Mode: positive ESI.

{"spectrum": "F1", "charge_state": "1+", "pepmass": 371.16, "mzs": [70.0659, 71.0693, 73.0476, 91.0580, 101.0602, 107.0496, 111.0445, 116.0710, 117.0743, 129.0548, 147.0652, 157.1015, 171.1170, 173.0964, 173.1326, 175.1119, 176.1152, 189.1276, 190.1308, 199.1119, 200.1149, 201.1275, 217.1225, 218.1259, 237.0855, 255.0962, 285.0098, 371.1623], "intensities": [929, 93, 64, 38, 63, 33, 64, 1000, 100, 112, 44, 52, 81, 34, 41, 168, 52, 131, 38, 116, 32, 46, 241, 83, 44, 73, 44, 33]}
Low-mass fragments fit 171.1170 C13H15+, 157.1015 C12H13+, 116.0710 C5H10NO2+, 111.0445 C6H7O2+, 101.0602 C5H9O2+, 70.0659 C4H8N+. Eluted at 27.6 min.

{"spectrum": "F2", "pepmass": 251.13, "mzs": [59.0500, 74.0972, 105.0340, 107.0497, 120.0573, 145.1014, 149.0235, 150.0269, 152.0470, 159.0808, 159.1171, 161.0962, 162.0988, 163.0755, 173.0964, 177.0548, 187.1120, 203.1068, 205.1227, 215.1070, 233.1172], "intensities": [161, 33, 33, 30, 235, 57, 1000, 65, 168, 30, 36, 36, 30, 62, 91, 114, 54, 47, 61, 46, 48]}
Low-mass fragments fit 145.1014 C11H13+, 59.0500 C3H7O+. Eluted at 27.5 min.

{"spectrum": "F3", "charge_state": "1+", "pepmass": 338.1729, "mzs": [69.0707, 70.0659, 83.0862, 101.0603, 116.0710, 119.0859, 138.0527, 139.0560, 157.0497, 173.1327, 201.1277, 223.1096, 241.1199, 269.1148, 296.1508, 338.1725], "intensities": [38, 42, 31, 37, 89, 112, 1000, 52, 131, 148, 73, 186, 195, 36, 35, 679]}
Low-mass fragments fit 173.1327 C13H17+, 119.0859 C9H11+, 116.0710 C5H10NO2+. Eluted at 27.5 min.

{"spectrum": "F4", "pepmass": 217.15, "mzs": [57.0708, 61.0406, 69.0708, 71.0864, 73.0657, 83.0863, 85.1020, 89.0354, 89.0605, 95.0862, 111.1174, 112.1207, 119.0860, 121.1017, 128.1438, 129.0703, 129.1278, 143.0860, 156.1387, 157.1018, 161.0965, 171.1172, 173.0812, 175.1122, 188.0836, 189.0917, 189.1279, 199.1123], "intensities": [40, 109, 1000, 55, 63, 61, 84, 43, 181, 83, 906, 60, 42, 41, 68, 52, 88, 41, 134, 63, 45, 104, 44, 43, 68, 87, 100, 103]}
Low-mass fragments fit 128.1438 C8H18N+. Eluted at 27.6 min.

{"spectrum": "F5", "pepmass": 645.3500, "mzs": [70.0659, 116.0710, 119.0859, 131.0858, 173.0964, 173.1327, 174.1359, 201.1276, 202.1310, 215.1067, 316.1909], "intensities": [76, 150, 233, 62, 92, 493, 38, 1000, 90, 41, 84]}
Low-mass fragments fit 173.1327 C13H17+, 131.0858 C10H11+, 119.0859 C9H11+, 116.0710 C5H10NO2+, 70.0659 C4H8N+. Eluted at 27.6 min.

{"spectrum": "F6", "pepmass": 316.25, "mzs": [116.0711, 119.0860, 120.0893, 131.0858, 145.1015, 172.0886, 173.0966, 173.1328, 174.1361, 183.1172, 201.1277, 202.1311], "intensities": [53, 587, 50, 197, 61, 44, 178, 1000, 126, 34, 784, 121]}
Low-mass fragments fit 116.0711 C5H10NO2+. Eluted at 27.6 min.

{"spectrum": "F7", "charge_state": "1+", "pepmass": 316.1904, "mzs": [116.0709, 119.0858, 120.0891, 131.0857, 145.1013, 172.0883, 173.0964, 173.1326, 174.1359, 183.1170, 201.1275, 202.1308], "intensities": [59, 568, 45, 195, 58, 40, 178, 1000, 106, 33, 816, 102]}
Low-mass fragments fit 173.1326 C13H17+, 145.1013 C11H13+, 131.0857 C10H11+, 119.0858 C9H11+, 116.0709 C5H10NO2+. Eluted at 27.5 min.

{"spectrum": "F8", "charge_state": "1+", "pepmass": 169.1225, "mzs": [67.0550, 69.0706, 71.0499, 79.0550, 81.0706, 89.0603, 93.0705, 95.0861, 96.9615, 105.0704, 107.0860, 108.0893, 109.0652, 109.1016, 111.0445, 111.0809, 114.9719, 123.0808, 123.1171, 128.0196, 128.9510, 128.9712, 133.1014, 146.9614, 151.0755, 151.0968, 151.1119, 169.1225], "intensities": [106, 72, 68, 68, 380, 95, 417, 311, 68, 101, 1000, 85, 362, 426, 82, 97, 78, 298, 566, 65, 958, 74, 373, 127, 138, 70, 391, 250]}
Low-mass fragments fit 123.1171 C9H15+, 123.0808 C8H11O+, 111.0809 C7H11O+, 111.0445 C6H7O2+, 109.1016 C8H13+, 109.0652 C7H9O+, 107.0860 C8H11+, 95.0861 C7H11+, 93.0705 C7H9+, 89.0603 C4H9O2+, 81.0706 C6H9+, 79.0550 C6H7+, 71.0499 C4H7O+, 69.0706 C5H9+, 67.0550 C5H7+. Eluted at 27.5 min.

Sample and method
Sample origin: Aspergillus aculeatus
Mass spectrometer: Q Exactive
Data set: FAC-MS A terreus
Tags: FAC-MS
